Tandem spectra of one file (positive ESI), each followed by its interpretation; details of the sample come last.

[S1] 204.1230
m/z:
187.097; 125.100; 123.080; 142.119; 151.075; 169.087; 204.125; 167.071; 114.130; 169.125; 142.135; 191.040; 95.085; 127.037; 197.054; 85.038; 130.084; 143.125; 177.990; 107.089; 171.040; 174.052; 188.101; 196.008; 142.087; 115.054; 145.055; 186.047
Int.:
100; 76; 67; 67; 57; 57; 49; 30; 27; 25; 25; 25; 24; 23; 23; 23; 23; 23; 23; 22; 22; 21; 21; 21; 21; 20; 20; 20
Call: The ion is C9H18NO4+. Elutes at 144 s.

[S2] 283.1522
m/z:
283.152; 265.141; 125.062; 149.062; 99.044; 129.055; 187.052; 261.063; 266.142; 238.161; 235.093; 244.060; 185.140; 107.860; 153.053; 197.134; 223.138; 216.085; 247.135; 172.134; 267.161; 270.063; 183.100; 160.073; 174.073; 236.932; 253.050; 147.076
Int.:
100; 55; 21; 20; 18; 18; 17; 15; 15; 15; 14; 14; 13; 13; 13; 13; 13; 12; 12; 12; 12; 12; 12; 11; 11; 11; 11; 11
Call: Ion formula probably C15H23O5+. A better scan would help confirm this. Elutes at 145 s.

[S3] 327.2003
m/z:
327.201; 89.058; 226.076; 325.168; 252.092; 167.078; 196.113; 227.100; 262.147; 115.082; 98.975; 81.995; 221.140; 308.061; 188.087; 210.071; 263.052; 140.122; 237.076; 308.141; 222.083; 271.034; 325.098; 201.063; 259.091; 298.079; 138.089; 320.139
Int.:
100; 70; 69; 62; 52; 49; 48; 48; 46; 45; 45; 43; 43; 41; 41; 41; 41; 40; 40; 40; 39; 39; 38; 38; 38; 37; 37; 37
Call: Ion formula probably C14H31O8+. A better scan would help confirm this. Some main peaks are unassigned, so the spectrum may be mixed. Elutes at 145 s.

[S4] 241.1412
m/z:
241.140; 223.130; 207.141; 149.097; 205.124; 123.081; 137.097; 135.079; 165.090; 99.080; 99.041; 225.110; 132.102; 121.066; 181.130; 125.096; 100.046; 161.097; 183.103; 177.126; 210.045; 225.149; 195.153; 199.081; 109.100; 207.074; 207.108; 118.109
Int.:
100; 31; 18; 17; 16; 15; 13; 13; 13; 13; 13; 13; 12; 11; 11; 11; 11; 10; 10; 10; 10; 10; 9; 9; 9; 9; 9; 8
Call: Neutral losses: H2O to 223.130, CH2O2 + H2O to 177.126, C5H8O4 to 109.100. Elutes at 146 s.

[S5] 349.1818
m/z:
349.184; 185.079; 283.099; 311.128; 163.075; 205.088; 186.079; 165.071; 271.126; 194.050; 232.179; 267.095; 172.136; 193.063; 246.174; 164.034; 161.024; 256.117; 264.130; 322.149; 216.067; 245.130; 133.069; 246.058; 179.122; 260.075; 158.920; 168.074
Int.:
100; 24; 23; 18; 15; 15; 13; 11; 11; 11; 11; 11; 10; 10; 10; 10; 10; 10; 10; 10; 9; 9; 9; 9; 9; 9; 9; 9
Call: Ion formula probably C14H30NaO8+. Another ion of the same compound would help confirm this. Elutes at 147 s.

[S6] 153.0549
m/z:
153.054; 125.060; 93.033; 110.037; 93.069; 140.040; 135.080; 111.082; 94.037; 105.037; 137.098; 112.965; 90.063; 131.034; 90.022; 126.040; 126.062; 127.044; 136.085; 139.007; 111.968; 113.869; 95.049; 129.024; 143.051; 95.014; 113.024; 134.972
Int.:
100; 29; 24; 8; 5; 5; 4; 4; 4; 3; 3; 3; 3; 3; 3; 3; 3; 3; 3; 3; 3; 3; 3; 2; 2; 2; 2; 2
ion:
C8H9O3+ precursor; C7H9O2+; C6H5O+; -; -; -; -; -; -; -; -; -; -; -; -; -; -; -; -; -; -; -; C6H7O+; -; -; C5H3O2+; C5H5O3+; -
Call: Ion C8H9O3+, likely [M+H]+ of C8H8O3; structure open. Elutes at 147 s.
Structure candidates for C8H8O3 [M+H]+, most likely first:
  3-methoxy-5-methylcyclohexa-3,5-diene-1,2-dione, COC1=CC(C)=CC(=O)C1=O (0.14)
  4-methoxy-3-methylcyclohexa-3,5-diene-1,2-dione, COC1=C(C)C(=O)C(=O)C=C1 (0.08)
  Vanillin, COc1cc(C=O)ccc1O (0.05)
  something else (0.73)

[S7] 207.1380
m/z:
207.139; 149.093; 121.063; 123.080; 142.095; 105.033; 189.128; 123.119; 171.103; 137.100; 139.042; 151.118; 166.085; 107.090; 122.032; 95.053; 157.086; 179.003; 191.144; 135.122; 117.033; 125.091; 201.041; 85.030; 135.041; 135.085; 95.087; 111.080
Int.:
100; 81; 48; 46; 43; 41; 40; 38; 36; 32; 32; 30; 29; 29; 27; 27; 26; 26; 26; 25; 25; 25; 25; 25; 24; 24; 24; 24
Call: Ion formula probably C13H19O2+. Some main peaks are unassigned, so the spectrum may be mixed. Elutes at 148 s.

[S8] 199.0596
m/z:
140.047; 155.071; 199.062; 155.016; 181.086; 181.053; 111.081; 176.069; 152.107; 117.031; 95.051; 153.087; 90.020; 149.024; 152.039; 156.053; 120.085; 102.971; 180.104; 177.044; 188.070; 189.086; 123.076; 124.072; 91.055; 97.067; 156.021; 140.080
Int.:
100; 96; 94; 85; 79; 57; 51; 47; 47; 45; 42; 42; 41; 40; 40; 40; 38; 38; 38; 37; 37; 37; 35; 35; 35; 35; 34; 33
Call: The ion is C9H11O5+. A better scan would help confirm this. Some main peaks are unassigned, so the spectrum may be mixed. Elutes at 150 s.

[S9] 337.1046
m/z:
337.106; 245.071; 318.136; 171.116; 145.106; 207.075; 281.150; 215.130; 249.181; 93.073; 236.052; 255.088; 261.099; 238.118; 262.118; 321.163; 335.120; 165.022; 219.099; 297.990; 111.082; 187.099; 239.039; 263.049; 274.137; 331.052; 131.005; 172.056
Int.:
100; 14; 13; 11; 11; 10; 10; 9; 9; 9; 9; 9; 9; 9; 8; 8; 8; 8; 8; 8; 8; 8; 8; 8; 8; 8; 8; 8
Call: Ion formula probably C18H18NaO5+. Another ion of the same compound would help confirm this. Elutes at 151 s.

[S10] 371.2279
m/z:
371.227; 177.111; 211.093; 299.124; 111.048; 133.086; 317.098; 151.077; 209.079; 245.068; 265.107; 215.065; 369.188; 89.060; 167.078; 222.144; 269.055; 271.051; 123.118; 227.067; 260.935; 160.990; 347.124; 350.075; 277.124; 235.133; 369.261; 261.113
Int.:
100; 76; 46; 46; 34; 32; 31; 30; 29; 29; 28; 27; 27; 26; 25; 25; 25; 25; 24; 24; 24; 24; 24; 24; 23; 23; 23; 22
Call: Ion formula probably C16H35O9+. A better scan would help confirm this. Some main peaks are unassigned, so the spectrum may be mixed. Elutes at 152 s.

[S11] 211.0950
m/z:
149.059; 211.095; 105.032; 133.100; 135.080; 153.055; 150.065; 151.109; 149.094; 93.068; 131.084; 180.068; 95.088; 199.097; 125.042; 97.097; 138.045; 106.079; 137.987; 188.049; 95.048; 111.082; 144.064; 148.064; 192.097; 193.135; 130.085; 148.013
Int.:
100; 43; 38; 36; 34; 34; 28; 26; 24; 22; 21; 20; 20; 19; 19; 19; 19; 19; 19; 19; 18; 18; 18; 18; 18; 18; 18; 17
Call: Ion formula probably C11H15O4+. A better scan would help confirm this. Elutes at 152 s.

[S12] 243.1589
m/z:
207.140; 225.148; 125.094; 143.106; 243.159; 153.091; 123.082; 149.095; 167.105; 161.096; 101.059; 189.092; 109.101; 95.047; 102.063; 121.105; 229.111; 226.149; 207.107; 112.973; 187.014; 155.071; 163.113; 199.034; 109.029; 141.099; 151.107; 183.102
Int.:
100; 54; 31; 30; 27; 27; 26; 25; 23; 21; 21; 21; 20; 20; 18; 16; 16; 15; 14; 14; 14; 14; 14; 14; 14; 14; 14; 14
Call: Ion formula probably C13H23O4+. Elutes at 154 s.

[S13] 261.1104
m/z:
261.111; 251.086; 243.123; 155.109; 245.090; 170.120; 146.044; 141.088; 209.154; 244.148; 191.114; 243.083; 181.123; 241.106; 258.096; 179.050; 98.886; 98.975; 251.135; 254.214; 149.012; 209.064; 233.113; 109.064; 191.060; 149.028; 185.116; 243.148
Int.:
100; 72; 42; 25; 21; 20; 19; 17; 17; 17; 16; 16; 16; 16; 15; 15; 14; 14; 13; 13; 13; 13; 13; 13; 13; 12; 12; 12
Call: Ion formula probably C13H18NaO4+. Another ion of the same compound would help confirm this. Some main peaks are unassigned, so the spectrum may be mixed. Elutes at 154 s.

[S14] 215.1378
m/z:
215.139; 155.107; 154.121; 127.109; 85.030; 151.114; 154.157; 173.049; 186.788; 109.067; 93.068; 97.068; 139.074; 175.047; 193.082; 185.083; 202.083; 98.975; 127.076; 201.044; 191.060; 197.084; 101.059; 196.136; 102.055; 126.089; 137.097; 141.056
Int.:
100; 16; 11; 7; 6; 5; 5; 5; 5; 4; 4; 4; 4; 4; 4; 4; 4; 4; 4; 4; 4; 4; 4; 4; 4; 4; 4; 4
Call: The ion is C10H19N2O3+. A better scan would help confirm this. Elutes at 155 s.

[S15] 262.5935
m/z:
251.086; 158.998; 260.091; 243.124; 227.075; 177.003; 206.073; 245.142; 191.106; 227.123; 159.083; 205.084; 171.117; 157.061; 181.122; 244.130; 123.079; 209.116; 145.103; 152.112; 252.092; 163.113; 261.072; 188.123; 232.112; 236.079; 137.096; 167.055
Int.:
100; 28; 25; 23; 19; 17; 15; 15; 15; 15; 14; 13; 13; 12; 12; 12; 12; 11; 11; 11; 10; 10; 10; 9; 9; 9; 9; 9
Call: Not annotated. Elutes at 155 s.

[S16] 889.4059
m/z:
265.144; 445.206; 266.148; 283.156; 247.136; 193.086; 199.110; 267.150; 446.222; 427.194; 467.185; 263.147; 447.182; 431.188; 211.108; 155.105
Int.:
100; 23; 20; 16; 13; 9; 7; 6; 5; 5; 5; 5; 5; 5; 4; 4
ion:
C15H21O4+; -; -; C15H23O5+; -; C11H13O3+; C14H15O+; -; -; -; C30H27O5+; C12H23O6+; C27H27O6+; -; -; -
Call: Ion formula probably C42H65O20+. Elutes at 156 s.

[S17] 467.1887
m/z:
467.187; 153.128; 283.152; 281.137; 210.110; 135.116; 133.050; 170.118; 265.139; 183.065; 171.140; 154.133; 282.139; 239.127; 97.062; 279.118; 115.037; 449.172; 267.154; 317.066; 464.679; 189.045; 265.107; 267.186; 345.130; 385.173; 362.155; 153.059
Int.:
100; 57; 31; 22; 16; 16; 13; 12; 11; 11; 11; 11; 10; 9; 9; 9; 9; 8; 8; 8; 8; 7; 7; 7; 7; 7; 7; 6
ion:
C21H32NaO10+ precursor; C10H17O+; -; -; -; C10H15+; C5H9O4+; -; C13H22NaO4+; C9H11O4+; C10H19O2+; -; -; -; C4H10NaO+; -; C3H8NaO3+; -; -; -; -; -; -; -; C17H22NaO6+; -; -; -
Call: Ion formula probably C21H32NaO10+. Another ion of the same compound would help confirm this. Elutes at 157 s.

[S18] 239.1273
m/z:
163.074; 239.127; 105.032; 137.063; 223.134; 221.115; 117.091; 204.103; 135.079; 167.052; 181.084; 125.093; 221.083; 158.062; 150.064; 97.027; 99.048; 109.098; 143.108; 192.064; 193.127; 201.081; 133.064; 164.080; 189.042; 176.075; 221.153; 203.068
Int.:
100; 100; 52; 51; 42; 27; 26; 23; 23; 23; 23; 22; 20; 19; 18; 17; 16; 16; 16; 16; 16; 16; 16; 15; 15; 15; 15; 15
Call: Ion formula probably C13H19O4+. Some main peaks are unassigned, so the spectrum may be mixed. Elutes at 157 s.

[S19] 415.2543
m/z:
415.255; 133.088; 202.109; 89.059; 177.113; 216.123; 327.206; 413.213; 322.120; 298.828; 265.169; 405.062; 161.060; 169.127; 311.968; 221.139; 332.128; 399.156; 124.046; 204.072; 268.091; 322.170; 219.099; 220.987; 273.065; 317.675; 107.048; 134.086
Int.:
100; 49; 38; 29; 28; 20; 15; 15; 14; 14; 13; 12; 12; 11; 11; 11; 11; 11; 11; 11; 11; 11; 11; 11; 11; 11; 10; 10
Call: The ion is C18H39O10+. A better scan would help confirm this. Some main peaks are unassigned, so the spectrum may be mixed. Elutes at 159 s.

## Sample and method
Source: Homo sapiens
Instrument: maXis (Bruker Daltonics maXis series)
Study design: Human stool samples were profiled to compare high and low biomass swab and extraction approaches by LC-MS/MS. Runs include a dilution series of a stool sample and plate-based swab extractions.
Preparation in this study: Stool swab extraction in 96-well plates; C18 reversed-phase LC-MS/MS, positive mode, maXis QTOF.
Material: human stool
Data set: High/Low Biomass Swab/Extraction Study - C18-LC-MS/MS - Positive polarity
Tags: HighBiomass, LowBiomass
Accession: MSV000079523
